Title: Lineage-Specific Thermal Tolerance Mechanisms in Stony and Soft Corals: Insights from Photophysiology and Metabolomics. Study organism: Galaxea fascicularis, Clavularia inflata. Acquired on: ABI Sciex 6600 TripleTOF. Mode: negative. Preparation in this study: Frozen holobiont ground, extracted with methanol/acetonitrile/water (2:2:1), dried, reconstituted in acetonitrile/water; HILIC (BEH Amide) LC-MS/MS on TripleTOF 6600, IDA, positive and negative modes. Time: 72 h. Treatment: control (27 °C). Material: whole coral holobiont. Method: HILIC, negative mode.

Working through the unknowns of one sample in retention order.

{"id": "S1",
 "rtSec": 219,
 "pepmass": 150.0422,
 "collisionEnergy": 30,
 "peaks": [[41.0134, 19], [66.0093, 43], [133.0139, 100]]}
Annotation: Composition C5H4N5O-; not identified further. A better scan would help confirm this.

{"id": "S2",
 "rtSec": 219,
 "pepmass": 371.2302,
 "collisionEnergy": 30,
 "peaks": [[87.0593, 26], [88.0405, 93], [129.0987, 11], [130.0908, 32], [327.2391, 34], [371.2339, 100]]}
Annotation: Neutral losses: CO2 to 327.2391. Low-mass fragments fit 88.0405 C3H6NO2-.

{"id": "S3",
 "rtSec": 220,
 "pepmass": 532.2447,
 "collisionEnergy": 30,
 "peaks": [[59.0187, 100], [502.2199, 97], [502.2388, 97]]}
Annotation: Best ion formula, uncertain: C22H44ClNO9P-. Another ion of the same compound would help confirm this. Much of the strong signal is not assigned to this ion.

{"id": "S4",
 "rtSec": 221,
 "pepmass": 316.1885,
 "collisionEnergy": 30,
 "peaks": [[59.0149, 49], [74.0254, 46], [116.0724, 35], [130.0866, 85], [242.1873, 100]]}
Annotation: Best ion formula, uncertain: C14H26N3O5-. Estimated probability 0.57.
Peak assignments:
  242.1873 C12H24N3O2- loss of C2H2O3
  130.0866 C6H12NO2-
  116.0724 C5H10NO2-
  74.0254 C2H4NO2-
Candidates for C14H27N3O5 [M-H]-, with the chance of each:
  Ser-Val-Leu, CC(C)CC(NC(=O)C(NC(=O)C(N)CO)C(C)C)C(=O)O, p=0.28
  Ser-Val-Ile, CCC(C)C(NC(=O)C(NC(=O)C(N)CO)C(C)C)C(=O)O, p=0.05
  Val-Ser-Leu, CC(C)CC(NC(=O)C(CO)NC(=O)C(N)C(C)C)C(=O)O, p=0.04
  something else, p=0.63

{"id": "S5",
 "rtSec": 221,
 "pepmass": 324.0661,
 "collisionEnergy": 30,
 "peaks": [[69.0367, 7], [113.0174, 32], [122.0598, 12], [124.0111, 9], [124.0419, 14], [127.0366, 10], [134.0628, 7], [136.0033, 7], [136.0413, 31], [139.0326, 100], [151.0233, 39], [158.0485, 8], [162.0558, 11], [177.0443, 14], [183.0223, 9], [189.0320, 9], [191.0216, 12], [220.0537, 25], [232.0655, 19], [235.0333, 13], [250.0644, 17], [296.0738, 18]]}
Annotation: Best ion formula, uncertain: C13H14N3O5S-. Estimated probability 0.60.
Peak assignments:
  250.0644 C11H12N3O2S- loss of C2H2O3
  191.0216 C9H5NO4-•
  183.0223 C7H7N2O2S-
  162.0558 C9H8NO2-
  139.0326 C6H7N2S-
  136.0413 C7H6NO2-
  113.0174 C4H5N2S-

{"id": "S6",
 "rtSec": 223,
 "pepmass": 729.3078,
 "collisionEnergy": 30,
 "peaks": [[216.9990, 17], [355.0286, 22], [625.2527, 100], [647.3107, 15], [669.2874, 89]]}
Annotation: Neutral losses: C2H4O2 to 669.2874. Formula candidates: C31H54O17P- 0.35.

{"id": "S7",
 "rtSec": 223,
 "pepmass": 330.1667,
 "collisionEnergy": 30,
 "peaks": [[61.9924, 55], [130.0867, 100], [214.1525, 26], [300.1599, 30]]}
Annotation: Best ion formula, uncertain: C14H24N3O6-.

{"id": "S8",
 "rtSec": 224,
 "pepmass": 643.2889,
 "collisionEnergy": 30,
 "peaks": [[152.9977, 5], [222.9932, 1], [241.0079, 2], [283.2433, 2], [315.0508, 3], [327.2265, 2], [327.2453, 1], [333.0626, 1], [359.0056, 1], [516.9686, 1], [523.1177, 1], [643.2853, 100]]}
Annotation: Composition C31H48O12P-; not identified further. A better scan would help confirm this.

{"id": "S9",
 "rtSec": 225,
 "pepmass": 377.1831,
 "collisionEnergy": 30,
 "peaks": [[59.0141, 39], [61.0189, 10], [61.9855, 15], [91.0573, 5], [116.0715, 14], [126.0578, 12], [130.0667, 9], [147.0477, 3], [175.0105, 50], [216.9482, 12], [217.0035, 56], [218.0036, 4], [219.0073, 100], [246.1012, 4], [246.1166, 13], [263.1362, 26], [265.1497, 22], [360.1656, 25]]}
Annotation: Low-mass fragments fit 130.0667 C9H8N-, 116.0715 C5H10NO2-, 59.0141 C2H3O2-. The spectrum may be mixed.

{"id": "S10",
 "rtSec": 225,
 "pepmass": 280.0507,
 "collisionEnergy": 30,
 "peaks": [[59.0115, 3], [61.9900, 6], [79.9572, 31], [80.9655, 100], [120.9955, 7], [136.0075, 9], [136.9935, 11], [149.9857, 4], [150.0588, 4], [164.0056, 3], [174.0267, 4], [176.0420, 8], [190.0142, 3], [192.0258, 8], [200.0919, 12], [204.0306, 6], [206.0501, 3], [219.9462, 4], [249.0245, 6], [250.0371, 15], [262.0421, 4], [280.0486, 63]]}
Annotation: C9H14NO7S-; most likely C9H15NO7S as [M-H]-. No structure assigned. Estimated probability 0.75.
Peak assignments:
  280.0486 precursor
  200.0919 C9H14NO4- loss of SO3
  150.0588 C5H12NO2S-
  136.0075 C3H6NO3S-
  120.9955 C3H5O3S-
  80.9655 HO3S-

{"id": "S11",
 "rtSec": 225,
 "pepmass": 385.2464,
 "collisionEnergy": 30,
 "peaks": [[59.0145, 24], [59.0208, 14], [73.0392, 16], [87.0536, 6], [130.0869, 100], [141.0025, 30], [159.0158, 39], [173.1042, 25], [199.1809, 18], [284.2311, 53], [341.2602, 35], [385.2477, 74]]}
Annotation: Low-mass fragments fit 173.1042 C6H13N4O2-, 59.0145 C2H3O2-.

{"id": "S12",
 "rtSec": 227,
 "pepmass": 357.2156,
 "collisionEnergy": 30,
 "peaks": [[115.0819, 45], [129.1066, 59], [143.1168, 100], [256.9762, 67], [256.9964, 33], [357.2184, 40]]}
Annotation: Best ion formula, uncertain: C16H29N4O5-. Possibly formed in the source. Much of the strong signal is not assigned to this ion.

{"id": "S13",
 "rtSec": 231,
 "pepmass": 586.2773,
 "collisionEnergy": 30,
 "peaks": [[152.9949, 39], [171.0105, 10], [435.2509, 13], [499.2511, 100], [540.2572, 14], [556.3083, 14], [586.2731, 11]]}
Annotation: Best ion formula, uncertain: C28H45NO10P-.

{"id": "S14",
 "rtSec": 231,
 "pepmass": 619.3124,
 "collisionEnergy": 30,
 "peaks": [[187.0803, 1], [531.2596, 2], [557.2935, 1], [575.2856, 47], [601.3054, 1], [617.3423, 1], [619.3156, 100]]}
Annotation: Unknown.

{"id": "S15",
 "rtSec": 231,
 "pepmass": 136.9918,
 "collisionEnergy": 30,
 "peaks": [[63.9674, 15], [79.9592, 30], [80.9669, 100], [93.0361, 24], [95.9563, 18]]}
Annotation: Composition C3H5O4S-; not identified further. A better scan would help confirm this. Much of the strong signal is not assigned to this ion.
